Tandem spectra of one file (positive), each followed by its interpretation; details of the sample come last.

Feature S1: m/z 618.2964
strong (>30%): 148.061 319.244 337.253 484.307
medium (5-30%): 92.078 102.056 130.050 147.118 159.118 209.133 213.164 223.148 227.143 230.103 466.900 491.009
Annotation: Likely formula C29H47NO11S ([M+H]+, ion C29H48NO11S+). Likely class: Steroids and steroid derivatives. RT = 1104 s.
Peak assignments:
- 102.056 = C4H8NO2+
- 130.050 = C5H8NO3+
- 147.118 = C11H15+
- 148.061 = C5H10NO4+
- 159.118 = C12H15+
- 209.133 = C16H17+
- 227.143 = C16H19O+
- 230.103 = C10H16NO5+
- 319.244 = C24H31+
- 337.253 = C24H33O+

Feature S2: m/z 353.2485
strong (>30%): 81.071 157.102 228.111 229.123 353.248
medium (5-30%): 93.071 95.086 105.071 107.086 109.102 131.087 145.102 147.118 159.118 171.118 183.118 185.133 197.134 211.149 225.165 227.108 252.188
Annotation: Likely formula C24H36O4 ([M+H-2H2O]+, ion C24H33O2+). Likely class: Steroids and steroid derivatives. RT = 1099 s.
Peak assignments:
- 81.071 = C6H9+
- 93.071 = C7H9+
- 95.086 = C7H11+
- 105.071 = C8H9+
- 107.086 = C8H11+
- 109.102 = C8H13+
- 131.087 = C10H11+
- 145.102 = C11H13+
- 147.118 = C11H15+
- 157.102 = C12H13+
- 159.118 = C12H15+
- 171.118 = C13H15+
- 183.118 = C14H15+
- 185.133 = C14H17+
- 197.134 = C15H17+
- 211.149 = C16H19+
- 225.165 = C17H21+
- 227.108 = C15H15O2+
- 229.123 = C15H17O2+
- 353.248 = C24H33O2+ (precursor)

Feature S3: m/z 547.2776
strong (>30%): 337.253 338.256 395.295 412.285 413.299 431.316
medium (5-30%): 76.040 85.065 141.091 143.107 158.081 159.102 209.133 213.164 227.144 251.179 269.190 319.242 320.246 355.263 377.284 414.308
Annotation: Tentatively Cholane glycine derivative, CC(CCC(=O)NCC(=O)O)C1CCC2C3C(O)CC4CC(O)CCC4(C)C3CC(OS(=O)(=O)O)C12C or a related isomer (C26H43NO9S, [M+H]+). Likely class: Steroids and steroid derivatives. The selected precursor is its M+1 isotope peak. RT = 1110 s

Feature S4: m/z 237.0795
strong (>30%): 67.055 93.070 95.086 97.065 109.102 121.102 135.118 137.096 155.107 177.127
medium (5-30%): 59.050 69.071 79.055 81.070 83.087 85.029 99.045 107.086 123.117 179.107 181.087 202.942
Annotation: Low-mass fragments fit 121.102 C9H13+, 109.102 C8H13+, 107.086 C8H11+, 99.045 C5H7O2+, 97.065 C6H9O+, 95.086 C7H11+, 93.070 C7H9+, 85.029 C4H5O2+, 83.087 C6H11+, 81.070 C6H9+, 79.055 C6H7+, 69.071 C5H9+, 67.055 C5H7+, 59.050 C3H7O+. RT = 1086 s

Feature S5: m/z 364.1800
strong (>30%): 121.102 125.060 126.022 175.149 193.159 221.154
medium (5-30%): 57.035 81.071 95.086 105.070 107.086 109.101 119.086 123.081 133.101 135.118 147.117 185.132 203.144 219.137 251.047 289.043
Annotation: Best ion formula, uncertain: C16H30NO6S+. RT = 1092 s.
Peak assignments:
- 81.071 = C6H9+
- 95.086 = C7H11+
- 105.070 = C8H9+
- 107.086 = C8H11+
- 109.101 = C8H13+
- 119.086 = C9H11+
- 121.102 = C9H13+
- 123.081 = C8H11O+
- 125.060 = C7H9O2+
- 126.022 = C2H8NO3S+
- 133.101 = C10H13+
- 135.118 = C10H15+
- 147.117 = C11H15+
- 175.149 = C13H19+
- 193.159 = C13H21O+
- 203.144 = C14H19O+

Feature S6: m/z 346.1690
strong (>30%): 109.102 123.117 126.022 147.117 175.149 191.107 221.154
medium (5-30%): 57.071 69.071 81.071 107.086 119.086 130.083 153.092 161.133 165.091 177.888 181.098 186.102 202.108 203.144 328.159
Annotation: Likely formula C16H27NO5S ([M+H]+, ion C16H28NO5S+). RT = 1108 s.
Peak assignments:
- 57.071 = C4H9+
- 69.071 = C5H9+
- 81.071 = C6H9+
- 107.086 = C8H11+
- 109.102 = C8H13+
- 119.086 = C9H11+
- 123.117 = C9H15+
- 126.022 = C2H8NO3S+
- 147.117 = C11H15+
- 153.092 = C9H13O2+
- 161.133 = C12H17+
- 165.091 = C10H13O2+
- 175.149 = C13H19+
- 191.107 = C12H15O2+
- 202.108 = C9H16NO4+
- 203.144 = C14H19O+
- 221.154 = C14H21O2+
- 328.159 = C16H26NO4S+ loss of H2O

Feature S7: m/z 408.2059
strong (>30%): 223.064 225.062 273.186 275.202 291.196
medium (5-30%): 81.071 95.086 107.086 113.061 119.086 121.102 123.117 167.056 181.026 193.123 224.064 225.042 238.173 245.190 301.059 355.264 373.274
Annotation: Low-mass fragments fit 123.117 C9H15+, 121.102 C9H13+, 119.086 C9H11+, 113.061 C6H9O2+, 107.086 C8H11+, 95.086 C7H11+, 81.071 C6H9+. RT = 1082 s

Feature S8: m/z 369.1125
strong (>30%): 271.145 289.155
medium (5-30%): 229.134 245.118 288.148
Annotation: Candidate ion formulas, none certain: C16H21N2O6S+ (89% of fragment height). RT = 1086 s

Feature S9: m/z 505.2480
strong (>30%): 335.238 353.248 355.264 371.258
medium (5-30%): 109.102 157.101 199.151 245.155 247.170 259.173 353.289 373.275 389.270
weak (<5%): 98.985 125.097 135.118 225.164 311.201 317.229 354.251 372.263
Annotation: Likely formula C24H40O9S ([M+H]+, ion C24H41O9S+). RT = 1073 s

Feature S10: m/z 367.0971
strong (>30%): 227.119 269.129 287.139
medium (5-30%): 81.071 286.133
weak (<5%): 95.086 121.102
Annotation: Low-mass fragments fit 81.071 C6H9+. Candidate ion formulas, none certain: C16H19N2O6S+ (88% of fragment height). RT = 1092 s

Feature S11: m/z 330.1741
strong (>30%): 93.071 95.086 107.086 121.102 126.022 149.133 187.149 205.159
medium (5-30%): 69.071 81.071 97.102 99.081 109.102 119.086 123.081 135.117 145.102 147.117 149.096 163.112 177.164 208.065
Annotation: Best ion formula, uncertain: C16H28NO4S+. This scan alone may not settle the call. RT = 1083 s.
Peak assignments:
- 69.071 = C5H9+
- 81.071 = C6H9+
- 93.071 = C7H9+
- 95.086 = C7H11+
- 97.102 = C7H13+
- 99.081 = C6H11O+
- 107.086 = C8H11+
- 109.102 = C8H13+
- 119.086 = C9H11+
- 121.102 = C9H13+
- 123.081 = C8H11O+
- 126.022 = C2H8NO3S+
- 135.117 = C10H15+
- 145.102 = C11H13+
- 147.117 = C11H15+
- 149.096 = C10H13O+
- 149.133 = C11H17+
- 163.112 = C11H15O+
- 177.164 = C13H21+
- 187.149 = C14H19+
- 205.159 = C14H21O+
- 208.065 = C7H14NO4S+

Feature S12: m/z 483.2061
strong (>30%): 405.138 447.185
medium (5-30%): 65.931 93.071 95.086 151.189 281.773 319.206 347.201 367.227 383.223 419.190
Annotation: Low-mass fragments fit 95.086 C7H11+, 93.071 C7H9+. RT = 1102 s

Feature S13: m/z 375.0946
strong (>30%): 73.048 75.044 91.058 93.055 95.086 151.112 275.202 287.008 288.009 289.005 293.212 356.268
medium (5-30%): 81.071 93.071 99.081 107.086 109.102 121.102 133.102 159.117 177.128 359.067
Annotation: Low-mass fragments fit 159.117 C12H15+, 133.102 C10H13+, 121.102 C9H13+, 109.102 C8H13+, 107.086 C8H11+, 99.081 C6H11O+, 95.086 C7H11+, 93.071 C7H9+, 93.055 C3H9O3+, 81.071 C6H9+, 75.044 C3H7O2+. RT = 1102 s

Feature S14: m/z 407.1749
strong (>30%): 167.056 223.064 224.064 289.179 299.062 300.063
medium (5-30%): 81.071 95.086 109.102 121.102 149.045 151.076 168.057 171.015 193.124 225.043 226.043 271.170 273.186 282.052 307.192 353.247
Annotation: Low-mass fragments fit 149.045 C5H9O5+, 121.102 C9H13+, 109.102 C8H13+, 95.086 C7H11+, 81.071 C6H9+. RT = 1081 s

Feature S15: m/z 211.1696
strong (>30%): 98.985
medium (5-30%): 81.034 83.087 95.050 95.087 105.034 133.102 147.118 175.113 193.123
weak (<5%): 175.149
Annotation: Composition C13H23O2+; not identified further. Much of the strong signal is not assigned to this ion. RT = 1103 s

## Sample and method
Organism: Mus musculus
Instrument: Q-Exactive
Study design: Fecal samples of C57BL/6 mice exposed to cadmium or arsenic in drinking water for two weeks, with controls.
Time: 2 weeks exposure
Strain: C57BL/6
Method: nanoLC Q-Exactive positive DDA
Material: feces
Medium: drinking water
Title: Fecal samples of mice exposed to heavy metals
